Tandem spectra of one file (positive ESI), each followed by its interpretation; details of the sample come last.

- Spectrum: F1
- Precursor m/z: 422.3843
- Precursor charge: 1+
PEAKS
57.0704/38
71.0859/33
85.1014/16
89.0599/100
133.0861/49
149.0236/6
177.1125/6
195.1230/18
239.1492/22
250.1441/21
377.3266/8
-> [M+NH4]+ of C23H48O5; a weak lead is 2-[2-[2-(2-pentadecoxyethoxy)ethoxy]ethoxy]ethanol, CCCCCCCCCCCCCCCOCCOCCOCCOCCO or something close to it. Class: Organooxygen compounds. Eluted at 5.9 min.
Candidates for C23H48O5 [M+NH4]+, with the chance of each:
- 2-[2-[2-(2-pentadecoxyethoxy)ethoxy]ethoxy]ethanol, CCCCCCCCCCCCCCCOCCOCCOCCOCCO (56%)
- something else (44%)
Assigned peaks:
- 377.3266 C21H45O5+ loss of C2H7N
- 195.1230 C8H19O5+
- 85.1014 C6H13+
- 71.0859 C5H11+
- 57.0704 C4H9+

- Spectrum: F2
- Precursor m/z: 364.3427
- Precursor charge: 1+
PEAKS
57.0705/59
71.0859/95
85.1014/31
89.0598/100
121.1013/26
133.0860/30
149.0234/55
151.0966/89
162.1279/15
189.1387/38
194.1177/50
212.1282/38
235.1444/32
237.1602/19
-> [M+NH4]+ of C20H42O4; a weak lead is 2-[2-(2-tetradecoxyethoxy)ethoxy]ethanol, CCCCCCCCCCCCCCOCCOCCOCCO or something close to it. Eluted at 5.9 min.
Candidates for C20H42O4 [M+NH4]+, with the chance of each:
- 2-[2-(2-tetradecoxyethoxy)ethoxy]ethanol, CCCCCCCCCCCCCCOCCOCCOCCO (68%)
- something else (32%)
Assigned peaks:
- 151.0966 C6H15O4+
- 121.1013 C9H13+
- 85.1014 C6H13+
- 71.0859 C5H11+
- 57.0705 C4H9+

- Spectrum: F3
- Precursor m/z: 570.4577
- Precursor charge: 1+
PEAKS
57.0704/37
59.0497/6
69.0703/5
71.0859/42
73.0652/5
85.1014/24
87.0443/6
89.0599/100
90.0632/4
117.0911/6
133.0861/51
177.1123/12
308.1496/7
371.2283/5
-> [M+NH4]+ of C29H60O9; a weak lead is CCCCCCCCCCCCCOCCOCCOCCOCCOCCOCCOCCOCCO or something close to it. Class: Organooxygen compounds. Eluted at 5.9 min.
Candidates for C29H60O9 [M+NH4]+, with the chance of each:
- CCCCCCCCCCCCCOCCOCCOCCOCCOCCOCCOCCOCCO (41%)
- CC(C)CCCCCCCCCCOCCOCCOCCOCCOCCOCCOCCOCCO (10%)
- something else (49%)
Assigned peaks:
- 371.2283 C16H35O9+
- 177.1123 C8H17O4+
- 133.0861 C6H13O3+
- 117.0911 C6H13O2+
- 89.0599 C4H9O2+
- 87.0443 C4H7O2+
- 85.1014 C6H13+
- 73.0652 C4H9O+
- 71.0859 C5H11+
- 69.0703 C5H9+
- 59.0497 C3H7O+
- 57.0704 C4H9+

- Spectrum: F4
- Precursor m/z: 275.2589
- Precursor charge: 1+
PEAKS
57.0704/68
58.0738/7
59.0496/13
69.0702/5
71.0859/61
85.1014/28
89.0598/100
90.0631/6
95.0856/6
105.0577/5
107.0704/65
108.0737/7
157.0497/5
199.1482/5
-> [M+H]+ of C16H34O3; probably 2-(2-dodecoxyethoxy)ethanol, CCCCCCCCCCCCOCCOCCO or a near isomer. Class: Organooxygen compounds. Eluted at 5.9 min.
Candidates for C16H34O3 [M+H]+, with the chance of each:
- 2-(2-dodecoxyethoxy)ethanol, CCCCCCCCCCCCOCCOCCO (76%)
- something else (24%)
Assigned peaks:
- 107.0704 C4H11O3+
- 95.0856 C7H11+
- 85.1014 C6H13+
- 71.0859 C5H11+
- 69.0702 C5H9+
- 59.0496 C3H7O+
- 57.0704 C4H9+

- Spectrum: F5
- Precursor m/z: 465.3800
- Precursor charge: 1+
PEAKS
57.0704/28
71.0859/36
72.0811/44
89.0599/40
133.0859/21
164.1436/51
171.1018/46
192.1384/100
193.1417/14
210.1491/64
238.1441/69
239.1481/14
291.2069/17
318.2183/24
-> Fragments with one fitting formula: 171.1018 C9H15O3+, 164.1436 C11H18N+, 133.0859 C6H13O3+, 89.0599 C4H9O2+, 72.0811 C4H10N+, 71.0859 C5H11+, 57.0704 C4H9+. Formula: undetermined. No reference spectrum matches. Eluted at 5.9 min.

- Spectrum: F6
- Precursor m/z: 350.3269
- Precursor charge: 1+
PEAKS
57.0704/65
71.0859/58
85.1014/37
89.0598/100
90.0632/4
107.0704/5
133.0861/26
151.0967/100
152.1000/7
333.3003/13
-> [M+NH4]+ of C19H40O4; a weak lead is 2-[2-(2-tridecoxyethoxy)ethoxy]ethanol, CCCCCCCCCCCCCOCCOCCOCCO or something close to it. Class: Organooxygen compounds. Eluted at 6.0 min.
Candidates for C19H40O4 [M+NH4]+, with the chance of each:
- 2-[2-(2-tridecoxyethoxy)ethoxy]ethanol, CCCCCCCCCCCCCOCCOCCOCCO (59%)
- 2-[2-[2-(11-methyldodecoxy)ethoxy]ethoxy]ethanol, CC(C)CCCCCCCCCCOCCOCCOCCO (7%)
- something else (34%)
Assigned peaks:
- 333.3003 C19H41O4+ loss of NH3
- 151.0967 C6H15O4+
- 107.0704 C4H11O3+
- 85.1014 C6H13+
- 71.0859 C5H11+
- 57.0704 C4H9+

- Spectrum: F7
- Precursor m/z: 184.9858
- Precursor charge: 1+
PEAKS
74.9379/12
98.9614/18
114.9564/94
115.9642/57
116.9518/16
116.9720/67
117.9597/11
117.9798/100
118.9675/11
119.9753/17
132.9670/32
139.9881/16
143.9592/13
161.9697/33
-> Likely inorganic or metal-containing ion. Eluted at 6.0 min.

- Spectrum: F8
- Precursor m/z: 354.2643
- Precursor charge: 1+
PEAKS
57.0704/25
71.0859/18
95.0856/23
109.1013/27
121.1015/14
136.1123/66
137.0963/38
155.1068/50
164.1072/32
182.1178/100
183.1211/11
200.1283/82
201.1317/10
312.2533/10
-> Ion C20H36NO4+, likely [M+H]+ of C20H35NO4; structure open. Eluted at 6.0 min.
Assigned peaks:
- 312.2533 C18H34NO3+ loss of C2H2O
- 200.1283 C10H18NO3+
- 182.1178 C10H16NO2+
- 164.1072 C10H14NO+
- 155.1068 C9H15O2+
- 137.0963 C9H13O+
- 136.1123 C9H14N+
- 121.1015 C9H13+
- 109.1013 C8H13+
- 95.0856 C7H11+
- 71.0859 C5H11+
- 57.0704 C4H9+

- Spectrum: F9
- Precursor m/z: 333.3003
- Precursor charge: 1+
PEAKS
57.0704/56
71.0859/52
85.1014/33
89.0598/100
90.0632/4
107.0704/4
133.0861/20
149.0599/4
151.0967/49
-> [M+H]+ of C19H40O4; a weak lead is 2-[2-(2-tridecoxyethoxy)ethoxy]ethanol, CCCCCCCCCCCCCOCCOCCOCCO or something close to it. Class: Organooxygen compounds. Eluted at 6.0 min.
Candidates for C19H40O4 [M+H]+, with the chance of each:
- 2-[2-(2-tridecoxyethoxy)ethoxy]ethanol, CCCCCCCCCCCCCOCCOCCOCCO (65%)
- 2-[2-[2-(11-methyldodecoxy)ethoxy]ethoxy]ethanol, CC(C)CCCCCCCCCCOCCOCCOCCO (4%)
- something else (31%)
Assigned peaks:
- 151.0967 C6H15O4+
- 107.0704 C4H11O3+
- 85.1014 C6H13+
- 71.0859 C5H11+
- 57.0704 C4H9+

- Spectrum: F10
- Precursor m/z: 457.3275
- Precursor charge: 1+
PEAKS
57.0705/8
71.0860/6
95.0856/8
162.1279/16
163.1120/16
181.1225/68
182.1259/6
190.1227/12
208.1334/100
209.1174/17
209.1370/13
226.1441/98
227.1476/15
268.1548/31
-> Best ion formula, uncertain: C24H45N2O6+. This ion alone may not settle the call. Eluted at 6.0 min.
Assigned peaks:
- 268.1548 C14H22NO4+
- 226.1441 C12H20NO3+
- 209.1174 C12H17O3+
- 208.1334 C12H18NO2+
- 190.1227 C12H16NO+
- 181.1225 C11H17O2+
- 163.1120 C11H15O+
- 162.1279 C11H16N+
- 95.0856 C7H11+
- 71.0860 C5H11+
- 57.0705 C4H9+

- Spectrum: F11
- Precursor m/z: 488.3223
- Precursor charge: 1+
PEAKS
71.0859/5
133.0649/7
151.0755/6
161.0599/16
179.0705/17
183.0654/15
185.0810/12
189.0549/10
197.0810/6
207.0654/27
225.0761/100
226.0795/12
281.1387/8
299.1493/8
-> Ion C25H46NO8+, likely [M+NH4]+ of C25H42O8; structure open. A better scan would help confirm this. Eluted at 6.0 min.
Assigned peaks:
- 299.1493 C15H23O6+
- 225.0761 C11H13O5+
- 207.0654 C11H11O4+
- 197.0810 C10H13O4+
- 189.0549 C11H9O3+
- 185.0810 C9H13O4+
- 183.0654 C9H11O4+
- 179.0705 C10H11O3+
- 161.0599 C10H9O2+
- 151.0755 C9H11O2+
- 133.0649 C9H9O+
- 71.0859 C5H11+

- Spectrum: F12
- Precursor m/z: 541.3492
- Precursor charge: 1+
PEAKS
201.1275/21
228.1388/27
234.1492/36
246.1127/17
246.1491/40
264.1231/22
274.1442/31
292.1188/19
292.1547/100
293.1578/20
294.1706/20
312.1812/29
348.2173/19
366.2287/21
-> Ion C28H49N2O8+, likely [M+NH4]+ of C28H45NO8; structure open. Eluted at 6.0 min.
Assigned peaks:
- 366.2287 C20H32NO5+
- 348.2173 C20H30NO4+
- 312.1812 C16H26NO5+
- 294.1706 C16H24NO4+
- 292.1547 C16H22NO4+
- 292.1188 C15H18NO5+
- 274.1442 C16H20NO3+
- 264.1231 C14H18NO4+
- 246.1491 C15H20NO2+
- 246.1127 C14H16NO3+
- 234.1492 C14H20NO2+
- 228.1388 C15H18NO+
- 201.1275 C14H17O+

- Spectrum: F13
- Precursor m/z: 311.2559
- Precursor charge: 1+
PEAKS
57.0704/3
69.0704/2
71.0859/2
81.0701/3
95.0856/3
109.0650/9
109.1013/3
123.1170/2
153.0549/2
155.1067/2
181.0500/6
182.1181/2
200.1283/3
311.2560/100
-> The ion is C17H36NaO3+. This ion alone may not settle the call. Eluted at 6.0 min.

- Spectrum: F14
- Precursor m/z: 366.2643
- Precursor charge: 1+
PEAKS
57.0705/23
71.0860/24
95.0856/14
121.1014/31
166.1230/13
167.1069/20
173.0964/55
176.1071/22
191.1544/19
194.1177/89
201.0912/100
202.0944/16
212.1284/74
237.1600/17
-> Ion C21H36NO4+, likely [M+H]+ of C21H35NO4; structure open. Eluted at 6.0 min.
Assigned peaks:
- 212.1284 C11H18NO3+
- 201.0912 C13H13O2+
- 194.1177 C11H16NO2+
- 176.1071 C11H14NO+
- 173.0964 C12H13O+
- 167.1069 C10H15O2+
- 166.1230 C10H16NO+
- 121.1014 C9H13+
- 95.0856 C7H11+
- 71.0860 C5H11+
- 57.0705 C4H9+

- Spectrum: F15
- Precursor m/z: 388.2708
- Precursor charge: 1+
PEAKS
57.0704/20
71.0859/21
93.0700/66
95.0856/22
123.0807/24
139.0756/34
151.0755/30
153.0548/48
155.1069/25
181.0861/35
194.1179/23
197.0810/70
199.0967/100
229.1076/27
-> Fragments with one fitting formula: 155.1069 C9H15O2+, 153.0548 C8H9O3+, 151.0755 C9H11O2+, 139.0756 C8H11O2+, 123.0807 C8H11O+, 95.0856 C7H11+, 93.0700 C7H9+, 71.0859 C5H11+. Ranked ion formulas (unconfirmed): C20H38NO6+ (score 0.36, explains 96%). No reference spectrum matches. Eluted at 6.0 min.

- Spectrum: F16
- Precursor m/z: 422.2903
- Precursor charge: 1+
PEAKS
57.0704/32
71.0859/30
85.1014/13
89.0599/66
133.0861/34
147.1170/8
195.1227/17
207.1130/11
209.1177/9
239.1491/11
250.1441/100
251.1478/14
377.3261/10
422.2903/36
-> Best ion formula, uncertain: C24H40NO5+. This spectrum alone may not be enough to confirm it. Eluted at 6.0 min.
Assigned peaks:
- 422.2903 C24H40NO5+ (precursor)
- 250.1441 C14H20NO3+
- 209.1177 C12H17O3+
- 195.1227 C8H19O5+
- 147.1170 C11H15+
- 85.1014 C6H13+
- 71.0859 C5H11+
- 57.0704 C4H9+

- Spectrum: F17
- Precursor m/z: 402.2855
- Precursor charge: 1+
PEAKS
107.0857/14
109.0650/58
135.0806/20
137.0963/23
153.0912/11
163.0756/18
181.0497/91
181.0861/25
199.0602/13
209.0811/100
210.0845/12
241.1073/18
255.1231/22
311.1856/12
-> Ion C21H40NO6+, likely [M+NH4]+ of C21H36O6; structure open. A better scan would help confirm this. Eluted at 6.1 min.
Candidates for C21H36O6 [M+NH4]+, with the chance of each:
- tributyl cyclohexane-1,2,4-tricarboxylate, CCCCOC(=O)C1CCC(C(=O)OCCCC)C(C(=O)OCCCC)C1 (20%)
- tributyl cyclohexane-1,2,3-tricarboxylate, CCCCOC(=O)C1CCCC(C(=O)OCCCC)C1C(=O)OCCCC (12%)
- tributyl cyclohexane-1,3,5-tricarboxylate, CCCCOC(=O)C1CC(C(=O)OCCCC)CC(C(=O)OCCCC)C1 (10%)
- tris(2-methylpropyl) cyclohexane-1,2,3-tricarboxylate, CC(C)COC(=O)C1CCCC(C(=O)OCC(C)C)C1C(=O)OCC(C)C (8%)
- tris(2-methylpropyl) cyclohexane-1,3,5-tricarboxylate, CC(C)COC(=O)C1CC(C(=O)OCC(C)C)CC(C(=O)OCC(C)C)C1 (6%)
- something else (44%)
Assigned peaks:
- 209.0811 C11H13O4+
- 199.0602 C9H11O5+
- 181.0861 C10H13O3+
- 181.0497 C9H9O4+
- 163.0756 C10H11O2+
- 153.0912 C9H13O2+
- 137.0963 C9H13O+
- 135.0806 C9H11O+
- 109.0650 C7H9O+
- 107.0857 C8H11+

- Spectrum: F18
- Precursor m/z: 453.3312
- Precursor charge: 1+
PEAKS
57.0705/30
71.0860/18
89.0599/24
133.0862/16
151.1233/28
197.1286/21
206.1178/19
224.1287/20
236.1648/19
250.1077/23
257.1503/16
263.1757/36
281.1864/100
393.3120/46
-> Fragments with one fitting formula: 151.1233 C9H15N2+, 133.0862 C6H13O3+, 89.0599 C4H9O2+, 71.0860 C5H11+. Formula: undetermined. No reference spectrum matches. Eluted at 6.1 min.

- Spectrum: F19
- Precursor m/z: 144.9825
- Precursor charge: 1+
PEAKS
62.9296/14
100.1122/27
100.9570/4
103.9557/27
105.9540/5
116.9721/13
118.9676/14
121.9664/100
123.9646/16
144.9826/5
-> Likely inorganic or metal-containing ion. Eluted at 6.1 min.

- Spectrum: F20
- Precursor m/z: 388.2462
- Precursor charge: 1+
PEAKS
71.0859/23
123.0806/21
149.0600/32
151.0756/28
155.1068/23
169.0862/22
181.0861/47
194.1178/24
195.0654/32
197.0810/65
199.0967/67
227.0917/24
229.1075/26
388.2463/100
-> Fragments with one fitting formula: 169.0862 C9H13O3+, 155.1068 C9H15O2+, 151.0756 C9H11O2+, 123.0806 C8H11O+, 71.0859 C5H11+. Formula: undetermined. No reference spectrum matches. Eluted at 6.1 min.

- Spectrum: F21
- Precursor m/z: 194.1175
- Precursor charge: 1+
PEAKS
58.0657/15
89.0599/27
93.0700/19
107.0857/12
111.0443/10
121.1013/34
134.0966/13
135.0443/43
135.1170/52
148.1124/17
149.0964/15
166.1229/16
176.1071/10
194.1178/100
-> Best ion formula, uncertain: C11H16NO2+. Eluted at 6.1 min.
Assigned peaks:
- 194.1178 C11H16NO2+ (precursor)
- 176.1071 C11H14NO+ loss of H2O
- 166.1229 C10H16NO+ loss of CO
- 149.0964 C10H13O+ loss of CH3NO
- 148.1124 C10H14N+ loss of CH2O2
- 135.1170 C10H15+ loss of CHNO2
- 135.0443 C8H7O2+ loss of C3H9N
- 134.0966 C9H12N+ loss of C2H4O2
- 121.1013 C9H13+ loss of C2H3NO2
- 111.0443 C6H7O2+ loss of C5H9N
- 107.0857 C8H11+ loss of C3H5NO2
- 93.0700 C7H9+
- 58.0657 C3H8N+

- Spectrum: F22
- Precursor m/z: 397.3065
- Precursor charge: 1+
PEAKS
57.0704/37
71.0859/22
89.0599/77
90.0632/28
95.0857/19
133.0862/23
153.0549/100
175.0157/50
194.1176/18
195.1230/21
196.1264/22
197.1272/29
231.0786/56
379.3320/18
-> Fragments with one fitting formula: 153.0549 C8H9O3+, 133.0862 C6H13O3+, 95.0857 C7H11+, 89.0599 C4H9O2+, 71.0859 C5H11+. Formula: undetermined. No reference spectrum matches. Eluted at 6.1 min.

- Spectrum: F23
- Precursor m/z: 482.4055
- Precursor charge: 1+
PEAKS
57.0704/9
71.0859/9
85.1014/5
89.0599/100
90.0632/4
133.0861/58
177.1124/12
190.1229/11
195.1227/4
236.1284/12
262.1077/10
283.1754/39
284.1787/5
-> Ion C25H56NO7+, likely [M+NH4]+ of C25H52O7; structure open. Eluted at 6.1 min.
Candidates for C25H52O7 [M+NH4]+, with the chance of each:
- CCCCCCCCCCCCCOCCOCCOCCOCCOCCOCCO (13%)
- CCCCCCCCCCCC(C)OCCOCCOCCOCCOCCOCCO (in silico) (7%)
- something else (80%)
Assigned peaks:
- 283.1754 C12H27O7+
- 195.1227 C8H19O5+
- 190.1229 C12H16NO+
- 85.1014 C6H13+
- 71.0859 C5H11+
- 57.0704 C4H9+

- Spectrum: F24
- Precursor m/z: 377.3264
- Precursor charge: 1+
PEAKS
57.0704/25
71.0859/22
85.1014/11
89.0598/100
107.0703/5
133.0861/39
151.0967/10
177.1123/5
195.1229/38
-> [M+H]+ of C21H44O5; a weak lead is 2-[2-[2-(2-tridecoxyethoxy)ethoxy]ethoxy]ethanol, CCCCCCCCCCCCCOCCOCCOCCOCCO or something close to it. Class: Organooxygen compounds. Eluted at 6.1 min.
Candidates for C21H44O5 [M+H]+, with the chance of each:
- 2-[2-[2-(2-tridecoxyethoxy)ethoxy]ethoxy]ethanol, CCCCCCCCCCCCCOCCOCCOCCOCCO (58%)
- something else (42%)
Assigned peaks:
- 195.1229 C8H19O5+
- 151.0967 C6H15O4+
- 107.0703 C4H11O3+
- 85.1014 C6H13+
- 71.0859 C5H11+
- 57.0704 C4H9+

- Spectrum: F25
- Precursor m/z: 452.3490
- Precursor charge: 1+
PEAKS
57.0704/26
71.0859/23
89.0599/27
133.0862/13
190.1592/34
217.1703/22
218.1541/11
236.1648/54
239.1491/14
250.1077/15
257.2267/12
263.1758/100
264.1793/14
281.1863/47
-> Fragments with one fitting formula: 133.0862 C6H13O3+, 89.0599 C4H9O2+, 71.0859 C5H11+. Formula: undetermined. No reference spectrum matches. Eluted at 6.1 min.

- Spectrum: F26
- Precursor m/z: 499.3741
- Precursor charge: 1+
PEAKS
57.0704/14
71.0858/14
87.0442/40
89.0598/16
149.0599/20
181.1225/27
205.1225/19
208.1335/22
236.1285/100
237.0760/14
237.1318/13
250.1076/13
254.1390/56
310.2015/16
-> Fragments with one fitting formula: 89.0598 C4H9O2+, 87.0442 C4H7O2+, 71.0858 C5H11+, 57.0704 C4H9+. Ranked ion formulas (unconfirmed): C27H51N2O6+ (score 0.47, explains 92%). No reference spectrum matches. Eluted at 6.2 min.

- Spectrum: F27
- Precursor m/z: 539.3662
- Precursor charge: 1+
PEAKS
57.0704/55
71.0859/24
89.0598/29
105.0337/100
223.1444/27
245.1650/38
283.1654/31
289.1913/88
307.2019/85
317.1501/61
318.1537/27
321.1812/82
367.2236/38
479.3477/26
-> Fragments with one fitting formula: 89.0598 C4H9O2+, 71.0859 C5H11+, 57.0704 C4H9+. Formula: undetermined. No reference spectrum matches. Eluted at 6.2 min.

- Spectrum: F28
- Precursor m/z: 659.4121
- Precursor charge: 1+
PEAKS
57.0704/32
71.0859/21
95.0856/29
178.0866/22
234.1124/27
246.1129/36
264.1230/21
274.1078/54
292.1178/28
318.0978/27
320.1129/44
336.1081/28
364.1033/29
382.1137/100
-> Fragments with one fitting formula: 95.0856 C7H11+, 71.0859 C5H11+, 57.0704 C4H9+. Formula: undetermined. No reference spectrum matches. Eluted at 6.2 min.

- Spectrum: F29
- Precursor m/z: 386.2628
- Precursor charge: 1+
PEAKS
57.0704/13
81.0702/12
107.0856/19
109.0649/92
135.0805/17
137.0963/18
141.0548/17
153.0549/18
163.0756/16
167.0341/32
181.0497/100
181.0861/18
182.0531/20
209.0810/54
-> Fragments with one fitting formula: 153.0549 C8H9O3+, 141.0548 C7H9O3+, 137.0963 C9H13O+, 135.0805 C9H11O+, 109.0649 C7H9O+, 107.0856 C8H11+, 81.0702 C6H9+, 57.0704 C4H9+. Formula: undetermined. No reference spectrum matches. Eluted at 6.2 min.

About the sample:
Species: Mus musculus
Mass spectrometer: Q Exactive
Method: C18 positive mode DDA Q Exactive
Study: Maternal Infant Mouse Antibiotics
MassIVE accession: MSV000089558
